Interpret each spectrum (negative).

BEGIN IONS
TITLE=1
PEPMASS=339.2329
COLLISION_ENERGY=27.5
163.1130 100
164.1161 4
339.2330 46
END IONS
Likely 2,2`-Methylenebis(6-tert-butyl-p-cresol), Cc1cc(Cc2cc(C)cc(C(C)(C)C)c2O)c(O)c(C(C)(C)C)c1 (C23H32O2, [M-H]-). Class: Benzene and substituted derivatives. (p = 0.88).
Ranked candidates for C23H32O2 [M-H]-: 2,2`-Methylenebis(6-tert-butyl-p-cresol), Cc1cc(Cc2cc(C)cc(C(C)(C)C)c2O)c(O)c(C(C)(C)C)c1 (0.88); other (0.12)
Peaks: 163.1130: C11H15O- (*c1cc(C)cc(C(C)(C)C)c1O); 339.2330: C23H31O2- precursor

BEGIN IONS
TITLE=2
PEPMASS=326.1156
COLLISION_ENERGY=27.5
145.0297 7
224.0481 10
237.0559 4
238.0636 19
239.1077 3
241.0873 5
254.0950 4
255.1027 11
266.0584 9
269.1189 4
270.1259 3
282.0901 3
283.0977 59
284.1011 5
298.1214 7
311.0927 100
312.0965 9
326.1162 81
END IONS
Tentative formulas, best first: C17H16N3O4- (84% of fragment height).

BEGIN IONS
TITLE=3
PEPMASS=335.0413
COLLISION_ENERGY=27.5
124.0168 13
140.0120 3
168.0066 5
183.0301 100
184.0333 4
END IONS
[M-H]- of C15H12O9; a weak lead is COC(=O)c1cc(O)c(O)c(OC(=O)c2cc(O)c(O)c(O)c2)c1 or something close to it. Class: Depsides and depsidones. (p = 0.51).
Ranked candidates for C15H12O9 [M-H]-: COC(=O)c1cc(O)c(O)c(OC(=O)c2cc(O)c(O)c(O)c2)c1 (0.23); COC(=O)c1cc(O)c(OC(=O)c2cc(O)c(O)c(O)c2)c(O)c1 (in silico) (0.07); other (0.70)
Peaks: 124.0168: C6H4O3-•; 183.0301: C8H7O5-

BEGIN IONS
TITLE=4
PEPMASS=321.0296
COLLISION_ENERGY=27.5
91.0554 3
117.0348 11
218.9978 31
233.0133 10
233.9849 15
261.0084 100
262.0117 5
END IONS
Mass differences fit C2H4O2 to 261.0084. Tentative formulas, best first: C11H15O7P2- (82% of fragment height). If right, neutral C11H16O7P2, [M-H]-. If C11H15O7P2-: peaks explained: 261.0084 C9H11O5P2-, 233.0133 C8H11O4P2-, 218.9978 C7H9O4P2-, 117.0348 C8H5O-.

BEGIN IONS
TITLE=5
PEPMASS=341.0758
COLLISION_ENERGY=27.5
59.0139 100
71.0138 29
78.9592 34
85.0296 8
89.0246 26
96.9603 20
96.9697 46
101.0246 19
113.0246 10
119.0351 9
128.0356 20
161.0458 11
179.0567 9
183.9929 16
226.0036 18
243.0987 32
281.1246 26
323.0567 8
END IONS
Mass differences fit H3PO4 to 243.0987. Small ions: 161.0458 C6H9O5-, 128.0356 C5H6NO3-, 119.0351 C4H7O4-, 113.0246 C5H5O3-, 101.0246 C4H5O3-, 89.0246 C3H5O3-, 85.0296 C4H5O2-, 71.0138 C3H3O2-, 59.0139 C2H3O2-.

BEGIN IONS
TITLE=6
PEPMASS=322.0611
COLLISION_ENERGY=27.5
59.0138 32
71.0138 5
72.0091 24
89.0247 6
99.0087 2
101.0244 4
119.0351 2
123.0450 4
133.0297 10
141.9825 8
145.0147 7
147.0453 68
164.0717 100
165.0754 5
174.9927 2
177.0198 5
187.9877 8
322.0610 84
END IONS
Small ions: 145.0147 C5H5O5-, 89.0247 C3H5O3-, 72.0091 C2H2NO2-, 71.0138 C3H3O2-, 59.0138 C2H3O2-. Tentative formulas, best first: C11H16NO8S- (90% of fragment height).

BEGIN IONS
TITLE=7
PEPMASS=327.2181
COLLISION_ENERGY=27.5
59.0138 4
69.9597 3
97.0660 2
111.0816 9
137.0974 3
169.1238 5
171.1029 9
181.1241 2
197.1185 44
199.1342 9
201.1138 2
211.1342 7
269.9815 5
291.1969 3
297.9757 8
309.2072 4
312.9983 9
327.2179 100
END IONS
C18H31O5-; most likely C18H32O5 as [M-H]-. No structure assigned. Class: Fatty Acyls. (p = 0.95).
Peaks: 59.0138: C2H3O2-; 97.0660: C6H9O-; 111.0816: C7H11O-; 137.0974: C9H13O-; 169.1238: C10H17O2-; 171.1029: C9H15O3-; 181.1241: C11H17O2-; 197.1185: C11H17O3-; 199.1342: C11H19O3-; 201.1138: C10H17O4-; 211.1342: C12H19O3-; 291.1969: C18H27O3-; 309.2072: C18H29O4-; 327.2179: C18H31O5- precursor

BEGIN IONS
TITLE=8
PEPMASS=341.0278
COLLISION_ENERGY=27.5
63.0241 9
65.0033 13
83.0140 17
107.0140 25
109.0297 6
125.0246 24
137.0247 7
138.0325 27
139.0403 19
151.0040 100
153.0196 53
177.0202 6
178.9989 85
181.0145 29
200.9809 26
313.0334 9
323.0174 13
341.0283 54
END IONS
Mass differences fit H2O to 323.0174. Small ions: 139.0403 C7H7O3-, 125.0246 C6H5O3-, 109.0297 C6H5O2-, 83.0140 C4H3O2-, 63.0241 C5H3-.

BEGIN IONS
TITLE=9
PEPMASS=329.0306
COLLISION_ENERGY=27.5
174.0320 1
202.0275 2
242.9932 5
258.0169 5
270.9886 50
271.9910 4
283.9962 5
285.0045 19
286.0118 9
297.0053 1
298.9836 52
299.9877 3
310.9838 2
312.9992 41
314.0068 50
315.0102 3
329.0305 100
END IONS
[M-H]- of C16H10O8; a weak lead is 3,4'-Di-O-methylellagic acid, COc1cc2c(=O)oc3c(OC)c(O)cc4c(=O)oc(c1O)c2c34 or something close to it. (p = 0.52).
Ranked candidates for C16H10O8 [M-H]-: COc1c(O)cc2c(=O)oc3c(OC)c(O)cc4c(=O)oc1c2c34 (0.08); 3,4'-Di-O-methylellagic acid, COc1cc2c(=O)oc3c(OC)c(O)cc4c(=O)oc(c1O)c2c34 (0.07); 2,3-Di-O-methylellagic acid, COc1cc2c(=O)oc3c(O)c(O)cc4c(=O)oc(c1OC)c2c34 (0.06); 4,4'-Di-O-methylellagic acid, COc1cc2c(=O)oc3c(O)c(OC)cc4c(=O)oc(c1O)c2c34 (0.03); other (0.76)

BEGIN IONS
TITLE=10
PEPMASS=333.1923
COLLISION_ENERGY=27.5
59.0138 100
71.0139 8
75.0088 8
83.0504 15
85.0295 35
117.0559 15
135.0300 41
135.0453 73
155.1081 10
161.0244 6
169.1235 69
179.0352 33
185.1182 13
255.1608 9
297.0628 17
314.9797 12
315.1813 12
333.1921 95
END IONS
Tentative composition C16H29O7-. (p = 0.89).
Peaks: 59.0138: C2H3O2-; 71.0139: C3H3O2-; 75.0088: C2H3O3-; 83.0504: C5H7O-; 85.0295: C4H5O2-; 117.0559: C5H9O3-; 135.0300: C4H7O5-; 135.0453: C8H7O2-; 155.1081: C9H15O2-; 161.0244: C9H5O3-; 169.1235: C10H17O2-; 179.0352: C9H7O4-; 185.1182: C10H17O3-; 255.1608: C14H23O4-; 315.1813: C16H27O6-; 333.1921: C16H29O7- precursor

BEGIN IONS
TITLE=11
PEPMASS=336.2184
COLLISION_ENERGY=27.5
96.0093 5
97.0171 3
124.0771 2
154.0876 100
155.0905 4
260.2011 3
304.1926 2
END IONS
Tentative composition C19H30NO4-. (p = 0.71).
Peaks: 96.0093: C4H2NO2-; 154.0876: C8H12NO2-

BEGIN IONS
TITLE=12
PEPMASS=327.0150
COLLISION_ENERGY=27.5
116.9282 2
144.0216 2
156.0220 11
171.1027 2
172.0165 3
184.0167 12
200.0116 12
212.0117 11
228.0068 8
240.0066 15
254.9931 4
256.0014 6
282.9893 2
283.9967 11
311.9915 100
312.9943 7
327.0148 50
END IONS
[M-H]- of C16H8O8; a weak lead is COc1c(O)cc2c(=O)oc3c4c(cc5c(=O)oc1c2c35)OCO4 or something close to it. (p = 0.51).
Ranked candidates for C16H8O8 [M-H]-: COc1c(O)cc2c(=O)oc3c4c(cc5c(=O)oc1c2c35)OCO4 (0.24); COc1cc2c(=O)oc3c4c(cc5c(=O)oc(c1O)c2c35)OCO4 (0.11); COc1c(O)cc2c(=O)oc3cc4c(c5c(=O)oc1c2c35)OCO4 (0.08); other (0.57)

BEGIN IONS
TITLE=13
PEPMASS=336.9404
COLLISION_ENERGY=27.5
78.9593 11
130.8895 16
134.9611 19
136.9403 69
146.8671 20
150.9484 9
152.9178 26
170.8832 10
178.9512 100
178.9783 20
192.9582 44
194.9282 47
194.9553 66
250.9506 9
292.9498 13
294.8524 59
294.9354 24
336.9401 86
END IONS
Reads as inorganic or metal-containing ion. (p = 0.65).

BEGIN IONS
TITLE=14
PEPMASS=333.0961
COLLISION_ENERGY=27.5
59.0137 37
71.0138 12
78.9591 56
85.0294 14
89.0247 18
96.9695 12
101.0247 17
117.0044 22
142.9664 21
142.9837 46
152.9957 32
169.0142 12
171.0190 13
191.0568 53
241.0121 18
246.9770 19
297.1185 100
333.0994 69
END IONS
Small ions: 101.0247 C4H5O3-, 89.0247 C3H5O3-, 85.0294 C4H5O2-, 71.0138 C3H3O2-, 59.0137 C2H3O2-.

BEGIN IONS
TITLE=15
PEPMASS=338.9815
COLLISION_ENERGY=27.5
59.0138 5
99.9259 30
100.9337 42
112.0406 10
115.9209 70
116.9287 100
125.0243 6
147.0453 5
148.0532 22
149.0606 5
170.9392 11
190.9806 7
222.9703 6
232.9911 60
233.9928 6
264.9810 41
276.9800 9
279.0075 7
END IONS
Mass differences fit C2H2O3 to 264.9810. Small ions: 125.0243 C6H5O3-, 112.0406 C5H6NO2-.

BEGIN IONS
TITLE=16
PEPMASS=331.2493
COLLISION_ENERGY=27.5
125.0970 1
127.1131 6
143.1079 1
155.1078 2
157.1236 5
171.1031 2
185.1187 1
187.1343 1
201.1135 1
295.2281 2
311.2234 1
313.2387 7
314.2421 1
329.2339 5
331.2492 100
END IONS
C18H35O5-; most likely C18H36O5 as [M-H]-. No structure assigned. Class: Fatty Acyls. (p = 1.00).
Ranked candidates for C18H36O5 [M-H]-: Isophloionolic acid, O=C(O)CCCCCCCC(O)C(O)CCCCCCCCO (0.30); 9,10,11-trihydroxyoctadecanoic acid, CCCCCCCC(O)C(O)C(O)CCCCCCCC(=O)O (0.19); 9,10,13-trihydroxystearic acid, CCCCCC(O)CCC(O)C(O)CCCCCCCC(=O)O (0.03); other (0.48)
Peaks: 125.0970: C8H13O-; 127.1131: C8H15O-; 143.1079: C8H15O2-; 155.1078: C9H15O2-; 157.1236: C9H17O2-; 171.1031: C9H15O3-; 185.1187: C10H17O3-; 187.1343: C10H19O3-; 201.1135: C10H17O4-; 295.2281: C18H31O3-; 313.2387: C18H33O4-; 331.2492: C18H35O5- precursor

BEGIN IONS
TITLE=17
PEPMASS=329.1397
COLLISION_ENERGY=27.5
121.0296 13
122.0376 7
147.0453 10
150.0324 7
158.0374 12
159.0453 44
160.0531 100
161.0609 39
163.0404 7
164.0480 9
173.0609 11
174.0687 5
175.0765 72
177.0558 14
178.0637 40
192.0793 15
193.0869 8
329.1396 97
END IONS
[M-H]- of C19H22O5; a weak lead is Imperanene, COc1cc(C=CC(CO)Cc2ccc(O)c(OC)c2)ccc1O or something close to it. (p = 0.51).
Ranked candidates for C19H22O5 [M-H]-: Imperanene, COc1cc(C=CC(CO)Cc2ccc(O)c(OC)c2)ccc1O (0.35); other (0.65)
Peaks: 121.0296: C7H5O2-; 147.0453: C9H7O2-; 158.0374: C10H6O2-•; 159.0453: C10H7O2-; 160.0531: C10H8O2-•; 161.0609: C10H9O2-; 163.0404: C9H7O3-; 173.0609: C11H9O2-; 175.0765: C11H11O2-; 177.0558: C10H9O3-; 178.0637: C10H10O3-•; 192.0793: C11H12O3-•; 193.0869: C11H13O3-; 329.1396: C19H21O5- precursor

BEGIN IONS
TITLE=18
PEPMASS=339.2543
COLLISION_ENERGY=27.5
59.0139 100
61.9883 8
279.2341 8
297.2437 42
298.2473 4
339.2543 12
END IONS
[M-H]- of C20H36O4; a weak lead is 8-acetyloxyoctadec-9-enoic acid, CCCCCCCCC=CC(CCCCCCC(=O)O)OC(C)=O or something close to it. Class: Fatty Acyls. (p = 0.52).
Ranked candidates for C20H36O4 [M-H]-: 8-acetyloxyoctadec-9-enoic acid, CCCCCCCCC=CC(CCCCCCC(=O)O)OC(C)=O (0.18); 12-acetyloxyoctadec-9-enoic acid, CCCCCCC(CC=CCCCCCCCC(=O)O)OC(C)=O (0.14); 10-acetyloxyoctadec-8-enoic acid, CCCCCCCCC(C=CCCCCCCC(=O)O)OC(C)=O (0.09); 9-acetyloxyoctadec-12-enoic acid, CCCCCC=CCCC(CCCCCCCC(=O)O)OC(C)=O (0.06); 2-acetyloxyoctadec-9-enoic acid, CCCCCCCCC=CCCCCCCC(OC(C)=O)C(=O)O (0.06); other (0.47)
Peaks: 59.0139: C2H3O2-; 279.2341: C18H31O2-; 297.2437: C18H33O3-; 339.2543: C20H35O4- precursor

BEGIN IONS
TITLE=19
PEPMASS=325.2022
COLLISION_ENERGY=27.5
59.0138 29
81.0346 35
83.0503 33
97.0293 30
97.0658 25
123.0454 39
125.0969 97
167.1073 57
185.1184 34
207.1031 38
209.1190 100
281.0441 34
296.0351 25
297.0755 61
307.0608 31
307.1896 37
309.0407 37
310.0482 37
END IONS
C18H29O5-; most likely C18H30O5 as [M-H]-. No structure assigned. (p = 0.72).
Peaks: 59.0138: C2H3O2-; 81.0346: C5H5O-; 83.0503: C5H7O-; 97.0293: C5H5O2-; 97.0658: C6H9O-; 123.0454: C7H7O2-; 125.0969: C8H13O-; 167.1073: C10H15O2-; 185.1184: C10H17O3-; 207.1031: C12H15O3-; 209.1190: C12H17O3-

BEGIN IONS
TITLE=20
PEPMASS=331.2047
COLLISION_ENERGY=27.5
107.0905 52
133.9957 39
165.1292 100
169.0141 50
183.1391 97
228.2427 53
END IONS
A weak lead: FA 18:2;O, C18H32O3, [M+Cl]-. (p = 0.61).
Peaks: 165.1292: C11H17O-; 183.1391: C11H19O2-

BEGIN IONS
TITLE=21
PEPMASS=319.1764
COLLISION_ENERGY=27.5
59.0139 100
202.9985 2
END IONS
C15H27O7-; most likely C15H28O7 as [M-H]-. No structure assigned. (p = 0.80).
Peaks: 59.0139: C2H3O2-

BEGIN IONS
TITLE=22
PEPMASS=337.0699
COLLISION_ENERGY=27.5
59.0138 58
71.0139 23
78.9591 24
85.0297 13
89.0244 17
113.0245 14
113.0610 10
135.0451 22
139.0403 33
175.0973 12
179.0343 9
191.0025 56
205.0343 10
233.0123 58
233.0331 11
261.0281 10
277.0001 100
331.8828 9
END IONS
Small ions: 139.0403 C7H7O3-, 113.0610 C6H9O2-, 113.0245 C5H5O3-, 89.0244 C3H5O3-, 85.0297 C4H5O2-, 71.0139 C3H3O2-, 59.0138 C2H3O2-.

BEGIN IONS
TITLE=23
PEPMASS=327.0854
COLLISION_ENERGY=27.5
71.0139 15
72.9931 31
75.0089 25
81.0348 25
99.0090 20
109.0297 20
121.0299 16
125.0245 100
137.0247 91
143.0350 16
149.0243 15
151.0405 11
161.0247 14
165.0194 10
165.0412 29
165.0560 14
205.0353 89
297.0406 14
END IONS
Tentative formulas, best first: C11H20O9P- (96% of fragment height); C10H19N2O8S- (100% of fragment height). If C11H20O9P-: fragments: 165.0560 C9H9O3-, 165.0412 C5H9O6-, 165.0194 C8H5O4-, 161.0247 C9H5O3-, 151.0405 C8H7O3-, 149.0243 C8H5O3-, 143.0350 C6H7O4-, 137.0247 C7H5O3-, 125.0245 C6H5O3-, 121.0299 C7H5O2-, 109.0297 C6H5O2-, 99.0090 C4H3O3-, 81.0348 C5H5O-, 75.0089 C2H3O3-, 72.9931 C2HO3-, 71.0139 C3H3O2-.

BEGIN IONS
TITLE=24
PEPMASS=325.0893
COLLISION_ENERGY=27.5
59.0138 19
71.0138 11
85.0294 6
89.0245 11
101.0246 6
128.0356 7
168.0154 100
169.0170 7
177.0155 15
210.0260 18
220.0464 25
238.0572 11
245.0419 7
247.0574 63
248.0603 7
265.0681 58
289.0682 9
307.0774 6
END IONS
Mass differences fit C2H4O2 to 265.0681. Small ions: 128.0356 C5H6NO3-, 101.0246 C4H5O3-, 89.0245 C3H5O3-, 85.0294 C4H5O2-, 71.0138 C3H3O2-, 59.0138 C2H3O2-.

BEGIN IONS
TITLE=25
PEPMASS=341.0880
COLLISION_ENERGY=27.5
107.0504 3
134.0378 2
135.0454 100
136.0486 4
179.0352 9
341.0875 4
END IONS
[M-H]- of C15H18O9; probably Caffeic acid 3-glucoside, O=C(O)C=Cc1ccc(O)c(OC2OC(CO)C(O)C(O)C2O)c1 or a near isomer. Class: Organooxygen compounds. (p = 0.86).
Ranked candidates for C15H18O9 [M-H]-: Glucocaffeic acid, O=C(O)C=Cc1ccc(OC2OC(CO)C(O)C(O)C2O)c(O)c1 (0.10); Caffeic acid hexoside, O=C(C=Cc1ccc(O)c(O)c1)OC1OC(CO)C(O)C(O)C1O (0.10); Caffeic acid 3-glucoside, O=C(O)C=Cc1ccc(O)c(OC2OC(CO)C(O)C(O)C2O)c1 (0.06); other (0.74)
Peaks: 135.0454: C8H7O2-; 179.0352: C9H7O4-; 341.0875: C15H17O9- precursor

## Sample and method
Organism listed for the study: Stachyurus yunnanensis
Mass spectrometer: Q Exactive
Dataset: Reference metabolome of Stachyurus yunnanensis, several tissues, redundant spectra removed
